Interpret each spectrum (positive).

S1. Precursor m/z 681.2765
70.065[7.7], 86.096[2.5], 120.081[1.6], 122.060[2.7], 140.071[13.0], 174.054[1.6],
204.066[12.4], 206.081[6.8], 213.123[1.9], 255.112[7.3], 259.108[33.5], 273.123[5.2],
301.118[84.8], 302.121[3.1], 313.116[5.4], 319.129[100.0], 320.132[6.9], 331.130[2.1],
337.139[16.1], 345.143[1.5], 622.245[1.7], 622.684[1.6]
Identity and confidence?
Low-mass fragments fit 140.071 C7H10NO2+, 70.065 C4H8N+. tR 2.9 min.

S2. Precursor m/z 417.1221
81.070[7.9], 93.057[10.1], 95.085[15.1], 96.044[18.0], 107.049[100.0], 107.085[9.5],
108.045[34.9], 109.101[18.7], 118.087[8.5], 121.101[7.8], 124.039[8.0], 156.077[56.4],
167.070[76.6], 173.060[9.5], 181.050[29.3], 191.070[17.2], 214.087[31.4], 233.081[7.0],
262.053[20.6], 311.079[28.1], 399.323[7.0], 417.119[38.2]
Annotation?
Tentatively COc1cc(NS(=O)(=O)c2ccc(NCc3ccccc3O)cc2)nc(OC)n1 (C19H20N4O5S, [M+H]+). tR 4.9 min.
Ranked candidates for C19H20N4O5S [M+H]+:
COc1cc(NS(=O)(=O)c2ccc(NCc3ccccc3O)cc2)nc(OC)n1 0.55
none of these 0.45
Peaks:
m/z 81.070 C6H9+
m/z 93.057 C6H7N+•
m/z 95.085 C7H11+
m/z 96.044 C5H6NO+
m/z 107.049 C7H7O+
m/z 107.085 C8H11+
m/z 108.045 C6H6NO+
m/z 109.101 C8H13+
m/z 118.087 C5H12NO2+
m/z 121.101 C9H13+
m/z 124.039 C6H6NO2+
m/z 156.077 C6H10N3O2+
m/z 167.070 C9H11O3+
m/z 173.060 C11H9O2+
m/z 181.050 C9H9O4+
m/z 191.070 C11H11O3+
m/z 214.087 C13H12NO2+
m/z 262.053 C13H12NO3S+ (loss of C6H9N3O2)
m/z 311.079 C17H13NO5+•
m/z 417.119 C19H21N4O5S+ precursor

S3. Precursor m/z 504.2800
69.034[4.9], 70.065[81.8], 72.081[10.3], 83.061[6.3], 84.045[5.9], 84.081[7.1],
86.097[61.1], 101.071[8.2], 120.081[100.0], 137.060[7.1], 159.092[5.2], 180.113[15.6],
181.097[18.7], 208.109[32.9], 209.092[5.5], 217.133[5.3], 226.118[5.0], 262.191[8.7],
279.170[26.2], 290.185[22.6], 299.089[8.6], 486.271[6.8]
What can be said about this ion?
C25H38N5O6+; most likely C25H37N5O6 as [M+H]+. No structure assigned. tR 3.1 min.
Peaks:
m/z 69.034 C4H5O+
m/z 70.065 C4H8N+
m/z 72.081 C4H10N+
m/z 83.061 C4H7N2+
m/z 84.045 C4H6NO+
m/z 84.081 C5H10N+
m/z 86.097 C5H12N+
m/z 101.071 C4H9N2O+
m/z 120.081 C8H10N+
m/z 137.060 C8H9O2+
m/z 159.092 C10H11N2+
m/z 180.113 C9H14N3O+
m/z 181.097 C9H13N2O2+
m/z 208.109 C10H14N3O2+
m/z 209.092 C10H13N2O3+
m/z 217.133 C13H17N2O+
m/z 226.118 C10H16N3O3+
m/z 262.191 C15H24N3O+
m/z 279.170 C15H23N2O3+
m/z 486.271 C25H36N5O5+ (loss of H2O)

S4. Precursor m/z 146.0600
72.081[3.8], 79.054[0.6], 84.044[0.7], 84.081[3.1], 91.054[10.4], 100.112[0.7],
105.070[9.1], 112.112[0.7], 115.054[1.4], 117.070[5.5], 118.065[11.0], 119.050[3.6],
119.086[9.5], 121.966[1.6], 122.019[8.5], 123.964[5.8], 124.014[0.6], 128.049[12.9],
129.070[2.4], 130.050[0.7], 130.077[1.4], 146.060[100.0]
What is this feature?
Ion formula C9H8NO+; adduct and structure open. tR 3.2 min.

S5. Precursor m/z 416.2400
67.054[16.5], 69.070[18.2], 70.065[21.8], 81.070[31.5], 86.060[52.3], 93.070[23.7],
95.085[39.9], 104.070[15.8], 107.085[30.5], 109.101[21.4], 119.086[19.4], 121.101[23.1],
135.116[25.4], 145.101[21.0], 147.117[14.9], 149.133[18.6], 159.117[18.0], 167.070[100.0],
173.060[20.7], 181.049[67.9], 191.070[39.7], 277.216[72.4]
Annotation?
Low-mass fragments fit 159.117 C12H15+, 149.133 C11H17+, 147.117 C11H15+, 145.101 C11H13+, 135.116 C10H15+, 121.101 C9H13+, 119.086 C9H11+, 109.101 C8H13+, 107.085 C8H11+, 104.070 C4H10NO2+, 95.085 C7H11+, 93.070 C7H9+, 86.060 C4H8NO+, 81.070 C6H9+, 70.065 C4H8N+, 69.070 C5H9+, 67.054 C5H7+. Ranked ion formulas (unconfirmed): C22H35NNaO5+ 0.09. tR 4.2 min.

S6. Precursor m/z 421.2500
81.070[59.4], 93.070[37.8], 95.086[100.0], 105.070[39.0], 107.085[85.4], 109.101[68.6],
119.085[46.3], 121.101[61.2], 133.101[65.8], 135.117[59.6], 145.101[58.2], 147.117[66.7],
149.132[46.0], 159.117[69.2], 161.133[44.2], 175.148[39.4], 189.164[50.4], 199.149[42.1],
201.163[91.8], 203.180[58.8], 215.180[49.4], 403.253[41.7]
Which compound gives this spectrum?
Low-mass fragments fit 161.133 C12H17+, 159.117 C12H15+, 149.132 C11H17+, 147.117 C11H15+, 145.101 C11H13+, 135.117 C10H15+, 133.101 C10H13+, 121.101 C9H13+, 119.085 C9H11+, 109.101 C8H13+, 107.085 C8H11+, 105.070 C8H9+, 95.086 C7H11+, 93.070 C7H9+, 81.070 C6H9+. tR 3.7 min.

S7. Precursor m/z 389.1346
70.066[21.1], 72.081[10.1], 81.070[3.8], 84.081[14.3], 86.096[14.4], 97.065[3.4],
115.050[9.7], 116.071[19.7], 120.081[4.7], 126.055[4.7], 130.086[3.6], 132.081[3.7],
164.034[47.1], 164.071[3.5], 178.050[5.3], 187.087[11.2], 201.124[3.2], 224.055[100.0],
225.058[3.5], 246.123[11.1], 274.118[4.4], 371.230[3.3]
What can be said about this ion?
C19H21N2O7+; most likely C19H20N2O7 as [M+H]+. No structure assigned. Likely class: Carboxylic acids and derivatives. A better scan would help confirm this. tR 2.6 min.
Peaks:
m/z 70.066 C4H8N+
m/z 72.081 C4H10N+
m/z 84.081 C5H10N+
m/z 86.096 C5H12N+
m/z 115.050 C4H7N2O2+
m/z 116.071 C5H10NO2+
m/z 120.081 C8H10N+
m/z 126.055 C6H8NO2+
m/z 164.034 C8H6NO3+
m/z 178.050 C9H8NO3+
m/z 187.087 C11H11N2O+
m/z 224.055 C10H10NO5+ (loss of C9H11NO2)

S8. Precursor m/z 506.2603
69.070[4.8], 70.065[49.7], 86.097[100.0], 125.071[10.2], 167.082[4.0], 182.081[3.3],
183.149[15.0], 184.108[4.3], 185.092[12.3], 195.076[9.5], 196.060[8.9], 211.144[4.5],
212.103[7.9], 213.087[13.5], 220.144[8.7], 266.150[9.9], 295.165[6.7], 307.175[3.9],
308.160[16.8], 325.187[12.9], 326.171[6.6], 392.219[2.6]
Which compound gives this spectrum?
Tentatively CCC(C)C(NC(=O)C1CCCN1C(=O)C(N)CC(N)=O)C(=O)NC(Cc1ccc(O)cc1)C(=O)O or a related isomer (C24H35N5O7, [M+H]+). tR 2.4 min.
Ranked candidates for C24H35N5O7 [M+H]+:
CCC(C)C(NC(=O)C1CCCN1C(=O)C(N)CC(N)=O)C(=O)NC(Cc1ccc(O)cc1)C(=O)O 0.36
CC(C)CC(NC(=O)C1CCCN1C(=O)C(N)CC(N)=O)C(=O)NC(Cc1ccc(O)cc1)C(=O)O 0.06
none of these 0.58
Peaks:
m/z 69.070 C5H9+
m/z 70.065 C4H8N+
m/z 86.097 C5H12N+
m/z 125.071 C6H9N2O+
m/z 167.082 C8H11N2O2+
m/z 183.149 C10H19N2O+
m/z 184.108 C8H14N3O2+
m/z 185.092 C8H13N2O3+
m/z 195.076 C9H11N2O3+
m/z 196.060 C9H10NO4+
m/z 211.144 C11H19N2O2+
m/z 212.103 C9H14N3O3+
m/z 213.087 C9H13N2O4+
m/z 220.144 C12H18N3O+
m/z 266.150 C13H20N3O3+
m/z 295.165 C15H23N2O4+
m/z 308.160 C15H22N3O4+ (loss of C9H14N2O3)
m/z 325.187 C15H25N4O4+ (loss of C9H11NO3)
m/z 326.171 C15H24N3O5+ (loss of C9H12N2O2)

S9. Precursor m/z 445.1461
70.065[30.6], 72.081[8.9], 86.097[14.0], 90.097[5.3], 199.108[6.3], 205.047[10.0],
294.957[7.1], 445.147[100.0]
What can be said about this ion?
Low-mass fragments fit 86.097 C5H12N+, 72.081 C4H10N+, 70.065 C4H8N+. tR 1.4 min.

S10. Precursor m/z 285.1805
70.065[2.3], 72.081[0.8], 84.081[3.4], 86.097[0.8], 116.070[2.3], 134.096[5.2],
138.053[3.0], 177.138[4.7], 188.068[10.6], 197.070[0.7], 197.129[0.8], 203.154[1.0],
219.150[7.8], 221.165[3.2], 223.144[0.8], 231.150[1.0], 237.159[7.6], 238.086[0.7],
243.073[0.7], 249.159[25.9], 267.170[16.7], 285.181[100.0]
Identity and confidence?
C14H25N2O4+; most likely C14H24N2O4 as [M+H]+. No structure assigned. tR 2.1 min.
Ranked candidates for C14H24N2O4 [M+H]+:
CC(C)(C)CCc1cn2c(n1)C(O)C(O)C(O)C2CO 0.15
CCCCCCc1cnc(C(O)C(O)C(O)CO)cn1 (in silico) 0.03
none of these 0.82
Peaks:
m/z 70.065 C4H8N+
m/z 84.081 C5H10N+
m/z 116.070 C5H10NO2+ (loss of C9H15NO2)
m/z 134.096 C9H12N+ (loss of C5H13NO4)
m/z 177.138 C11H17N2+ (loss of C3H8O4)
m/z 219.150 C13H19N2O+ (loss of CH6O3)
m/z 221.165 C13H21N2O+ (loss of CH2O2 + H2O)
m/z 237.159 C13H21N2O2+ (loss of CH4O2)
m/z 249.159 C14H21N2O2+ (loss of 2 H2O)
m/z 267.170 C14H23N2O3+ (loss of H2O)
m/z 285.181 C14H25N2O4+ precursor

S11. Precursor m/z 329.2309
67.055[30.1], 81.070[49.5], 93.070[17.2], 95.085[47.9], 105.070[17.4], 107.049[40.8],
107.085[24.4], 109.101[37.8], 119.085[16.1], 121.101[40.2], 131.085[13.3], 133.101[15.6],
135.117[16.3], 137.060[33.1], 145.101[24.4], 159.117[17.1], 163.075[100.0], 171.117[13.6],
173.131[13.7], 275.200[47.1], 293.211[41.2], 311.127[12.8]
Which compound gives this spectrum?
Tentative composition C18H33O5+. tR 4.3 min.
Peaks:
m/z 67.055 C5H7+
m/z 81.070 C6H9+
m/z 93.070 C7H9+
m/z 95.085 C7H11+
m/z 105.070 C8H9+
m/z 107.049 C7H7O+
m/z 107.085 C8H11+
m/z 109.101 C8H13+
m/z 119.085 C9H11+
m/z 121.101 C9H13+
m/z 131.085 C10H11+ (loss of C8H22O5)
m/z 133.101 C10H13+ (loss of C8H20O5)
m/z 135.117 C10H15+ (loss of C8H18O5)
m/z 137.060 C8H9O2+ (loss of C10H24O3)
m/z 145.101 C11H13+ (loss of C7H20O5)
m/z 159.117 C12H15+ (loss of C6H18O5)
m/z 163.075 C10H11O2+ (loss of C8H22O3)
m/z 171.117 C13H15+ (loss of C5H18O5)
m/z 173.131 C13H17+ (loss of C5H16O5)
m/z 275.200 C18H27O2+ (loss of 3 H2O)
m/z 293.211 C18H29O3+ (loss of 2 H2O)

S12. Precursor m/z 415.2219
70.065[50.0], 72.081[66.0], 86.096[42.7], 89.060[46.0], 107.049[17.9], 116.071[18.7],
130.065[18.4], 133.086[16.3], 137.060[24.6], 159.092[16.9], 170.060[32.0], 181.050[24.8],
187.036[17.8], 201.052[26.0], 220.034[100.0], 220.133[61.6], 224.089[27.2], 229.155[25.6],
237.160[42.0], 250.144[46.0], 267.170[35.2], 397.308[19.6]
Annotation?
C23H31N2O5+; most likely C23H30N2O5 as [M+H]+. No structure assigned. tR 3.4 min.
Ranked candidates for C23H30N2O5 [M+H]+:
COc1cc(CCC(=O)NCCCCNC(=O)CCc2ccc(O)cc2)ccc1O (in silico) 0.22
none of these 0.78
Peaks:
m/z 70.065 C4H8N+
m/z 72.081 C4H10N+
m/z 86.096 C5H12N+
m/z 107.049 C7H7O+
m/z 116.071 C5H10NO2+
m/z 130.065 C9H8N+
m/z 137.060 C8H9O2+
m/z 159.092 C10H11N2+
m/z 170.060 C11H8NO+
m/z 181.050 C9H9O4+
m/z 220.133 C13H18NO2+ (loss of C10H13NO3)
m/z 229.155 C11H21N2O3+ (loss of C12H10O2)
m/z 237.160 C13H21N2O2+ (loss of C10H10O3)
m/z 250.144 C14H20NO3+ (loss of C9H11NO2)
m/z 267.170 C14H23N2O3+ (loss of C9H8O2)

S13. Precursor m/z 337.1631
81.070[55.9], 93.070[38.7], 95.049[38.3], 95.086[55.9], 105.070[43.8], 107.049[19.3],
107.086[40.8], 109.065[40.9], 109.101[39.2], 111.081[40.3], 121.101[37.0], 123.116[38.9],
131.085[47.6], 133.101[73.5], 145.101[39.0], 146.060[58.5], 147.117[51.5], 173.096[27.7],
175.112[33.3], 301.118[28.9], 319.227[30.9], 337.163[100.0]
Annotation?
Mass differences fit C6H10O5 to 175.112. Low-mass fragments fit 147.117 C11H15+, 145.101 C11H13+, 133.101 C10H13+, 131.085 C10H11+, 123.116 C9H15+, 121.101 C9H13+, 111.081 C7H11O+, 109.101 C8H13+, 109.065 C7H9O+, 107.086 C8H11+, 105.070 C8H9+, 95.086 C7H11+, 95.049 C6H7O+, 93.070 C7H9+, 81.070 C6H9+. tR 3.1 min.

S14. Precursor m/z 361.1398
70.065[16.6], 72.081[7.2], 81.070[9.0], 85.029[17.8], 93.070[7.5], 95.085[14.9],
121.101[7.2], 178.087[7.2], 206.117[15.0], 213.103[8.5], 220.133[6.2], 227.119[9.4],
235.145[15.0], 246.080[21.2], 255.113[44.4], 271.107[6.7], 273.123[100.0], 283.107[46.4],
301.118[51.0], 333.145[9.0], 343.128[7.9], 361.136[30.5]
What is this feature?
C18H21N2O6+; most likely C18H20N2O6 as [M+H]+. No structure assigned. tR 3.4 min.
Peaks:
m/z 70.065 C4H8N+
m/z 72.081 C4H10N+
m/z 81.070 C6H9+
m/z 85.029 C4H5O2+
m/z 93.070 C7H9+
m/z 95.085 C7H11+
m/z 121.101 C9H13+
m/z 178.087 C10H12NO2+ (loss of C8H9NO4)
m/z 206.117 C12H16NO2+ (loss of C6H5NO4)
m/z 213.103 C13H13N2O+ (loss of C5H8O5)
m/z 220.133 C13H18NO2+ (loss of C5H3NO4)
m/z 246.080 C16H10N2O+•
m/z 255.113 C15H15N2O2+ (loss of C3H6O4)
m/z 271.107 C15H15N2O3+ (loss of C3H6O3)
m/z 273.123 C15H17N2O3+ (loss of C3H4O3)
m/z 283.107 C16H15N2O3+ (loss of C2H6O3)
m/z 301.118 C16H17N2O4+ (loss of C2H4O2)
m/z 333.145 C17H21N2O5+ (loss of CO)
m/z 343.128 C18H19N2O5+ (loss of H2O)
m/z 361.136 C18H21N2O6+ precursor

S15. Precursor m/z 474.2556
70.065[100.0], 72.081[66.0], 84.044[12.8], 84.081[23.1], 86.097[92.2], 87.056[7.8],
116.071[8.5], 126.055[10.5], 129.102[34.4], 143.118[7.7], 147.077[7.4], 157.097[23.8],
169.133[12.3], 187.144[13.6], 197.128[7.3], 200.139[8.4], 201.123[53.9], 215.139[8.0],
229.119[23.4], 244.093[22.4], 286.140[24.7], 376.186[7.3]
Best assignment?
Tentative composition C20H36N5O8+. tR 2.2 min.
Peaks:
m/z 70.065 C4H8N+
m/z 72.081 C4H10N+
m/z 84.044 C4H6NO+
m/z 84.081 C5H10N+
m/z 86.097 C5H12N+
m/z 87.056 C3H7N2O+
m/z 116.071 C5H10NO2+
m/z 126.055 C6H8NO2+
m/z 129.102 C6H13N2O+
m/z 143.118 C7H15N2O+
m/z 147.077 C5H11N2O3+
m/z 157.097 C7H13N2O2+
m/z 169.133 C9H17N2O+
m/z 187.144 C9H19N2O2+
m/z 197.128 C10H17N2O2+
m/z 200.139 C9H18N3O2+
m/z 201.123 C9H17N2O3+
m/z 215.139 C10H19N2O3+
m/z 229.119 C10H17N2O4+
m/z 244.093 C9H14N3O5+
m/z 286.140 C12H20N3O5+ (loss of C8H16N2O3)
m/z 376.186 C19H26N3O5+ (loss of CH10N2O3)

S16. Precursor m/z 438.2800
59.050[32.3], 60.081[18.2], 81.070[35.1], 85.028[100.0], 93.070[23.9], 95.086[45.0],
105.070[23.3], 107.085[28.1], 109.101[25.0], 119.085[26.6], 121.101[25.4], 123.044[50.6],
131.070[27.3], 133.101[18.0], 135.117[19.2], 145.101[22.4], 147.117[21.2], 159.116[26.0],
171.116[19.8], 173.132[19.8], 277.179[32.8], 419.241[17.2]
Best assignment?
Low-mass fragments fit 173.132 C13H17+, 171.116 C13H15+, 159.116 C12H15+, 147.117 C11H15+, 145.101 C11H13+, 135.117 C10H15+, 133.101 C10H13+, 131.070 C6H11O3+, 121.101 C9H13+, 119.085 C9H11+, 109.101 C8H13+, 107.085 C8H11+, 105.070 C8H9+, 95.086 C7H11+, 93.070 C7H9+, 85.028 C4H5O2+, 81.070 C6H9+, 60.081 C3H10N+, 59.050 C3H7O+. tR 4.3 min.

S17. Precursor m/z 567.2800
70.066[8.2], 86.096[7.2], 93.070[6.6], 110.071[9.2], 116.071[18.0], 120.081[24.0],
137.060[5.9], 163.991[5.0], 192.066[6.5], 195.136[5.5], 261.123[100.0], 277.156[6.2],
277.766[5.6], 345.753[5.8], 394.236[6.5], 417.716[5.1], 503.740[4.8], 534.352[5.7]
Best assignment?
Tentative composition C30H39N4O7+. tR 4.1 min.
Peaks:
m/z 70.066 C4H8N+
m/z 86.096 C5H12N+
m/z 93.070 C7H9+
m/z 110.071 C5H8N3+
m/z 116.071 C5H10NO2+
m/z 120.081 C8H10N+
m/z 137.060 C8H9O2+
m/z 192.066 C10H10NO3+
m/z 261.123 C14H17N2O3+
m/z 277.156 C15H21N2O3+

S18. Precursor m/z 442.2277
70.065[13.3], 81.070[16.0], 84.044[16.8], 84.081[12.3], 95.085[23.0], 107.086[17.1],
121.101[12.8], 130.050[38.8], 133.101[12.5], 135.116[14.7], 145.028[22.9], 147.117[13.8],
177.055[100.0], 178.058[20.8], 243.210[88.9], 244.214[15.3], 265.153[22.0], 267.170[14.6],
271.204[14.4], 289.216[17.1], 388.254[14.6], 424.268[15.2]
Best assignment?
Low-mass fragments fit 147.117 C11H15+, 135.116 C10H15+, 133.101 C10H13+, 130.050 C5H8NO3+, 121.101 C9H13+, 107.086 C8H11+, 95.085 C7H11+, 84.081 C5H10N+, 84.044 C4H6NO+, 81.070 C6H9+, 70.065 C4H8N+. tR 4.2 min.

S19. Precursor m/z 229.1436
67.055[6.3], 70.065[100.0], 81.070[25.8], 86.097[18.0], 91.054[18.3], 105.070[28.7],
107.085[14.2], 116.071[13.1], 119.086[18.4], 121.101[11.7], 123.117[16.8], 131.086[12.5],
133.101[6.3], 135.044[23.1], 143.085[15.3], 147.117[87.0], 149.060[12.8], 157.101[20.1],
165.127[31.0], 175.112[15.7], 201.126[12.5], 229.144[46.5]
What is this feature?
Mass differences fit 3 H2O to 175.112, CH2O2 + H2O to 165.127. Low-mass fragments fit 123.117 C9H15+, 121.101 C9H13+, 107.085 C8H11+, 86.097 C5H12N+, 81.070 C6H9+, 70.065 C4H8N+, 67.055 C5H7+. tR 3.4 min.

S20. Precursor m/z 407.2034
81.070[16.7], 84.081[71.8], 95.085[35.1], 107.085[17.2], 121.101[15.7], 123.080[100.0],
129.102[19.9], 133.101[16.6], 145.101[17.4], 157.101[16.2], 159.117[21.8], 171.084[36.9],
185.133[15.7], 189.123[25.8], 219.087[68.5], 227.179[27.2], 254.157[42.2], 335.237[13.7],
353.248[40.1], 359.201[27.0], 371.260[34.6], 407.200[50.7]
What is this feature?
Mass differences fit CH4S to 359.201. Low-mass fragments fit 159.117 C12H15+, 157.101 C12H13+, 145.101 C11H13+, 133.101 C10H13+, 129.102 C6H13N2O+, 123.080 C8H11O+, 121.101 C9H13+, 107.085 C8H11+, 95.085 C7H11+, 84.081 C5H10N+, 81.070 C6H9+. Ranked ion formulas (unconfirmed): C18H27N6O5+ 0.11. tR 4.2 min.

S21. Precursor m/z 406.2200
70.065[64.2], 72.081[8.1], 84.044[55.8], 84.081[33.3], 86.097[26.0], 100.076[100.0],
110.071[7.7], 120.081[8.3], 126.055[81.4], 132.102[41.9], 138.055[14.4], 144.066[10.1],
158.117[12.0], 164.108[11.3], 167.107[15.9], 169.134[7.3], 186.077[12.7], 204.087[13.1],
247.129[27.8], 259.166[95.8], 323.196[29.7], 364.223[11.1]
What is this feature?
Low-mass fragments fit 169.134 C9H17N2O+, 158.117 C8H16NO2+, 144.066 C6H10NO3+, 138.055 C7H8NO2+, 132.102 C6H14NO2+, 126.055 C6H8NO2+, 120.081 C8H10N+, 110.071 C5H8N3+, 100.076 C5H10NO+, 86.097 C5H12N+, 84.081 C5H10N+, 84.044 C4H6NO+, 72.081 C4H10N+, 70.065 C4H8N+. tR 2.0 min.

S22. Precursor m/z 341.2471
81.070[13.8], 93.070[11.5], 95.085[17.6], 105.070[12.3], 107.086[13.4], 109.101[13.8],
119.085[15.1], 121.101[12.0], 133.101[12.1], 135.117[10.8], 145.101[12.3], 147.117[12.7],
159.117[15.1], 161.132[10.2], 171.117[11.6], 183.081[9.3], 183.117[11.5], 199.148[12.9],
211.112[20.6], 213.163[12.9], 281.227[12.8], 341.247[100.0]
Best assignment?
Mass differences fit C2H4O2 to 281.227. Low-mass fragments fit 171.117 C13H15+, 161.132 C12H17+, 159.117 C12H15+, 147.117 C11H15+, 145.101 C11H13+, 135.117 C10H15+, 133.101 C10H13+, 121.101 C9H13+, 119.085 C9H11+, 109.101 C8H13+, 107.086 C8H11+, 105.070 C8H9+, 95.085 C7H11+, 93.070 C7H9+, 81.070 C6H9+. tR 3.7 min.

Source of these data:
Source: Homo sapiens
MS platform: Q Exactive
Preparation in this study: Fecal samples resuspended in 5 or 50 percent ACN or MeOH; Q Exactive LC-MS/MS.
Extract: 5% acetonitrile
Material: feces
Data set: Fecal characterization test dataset
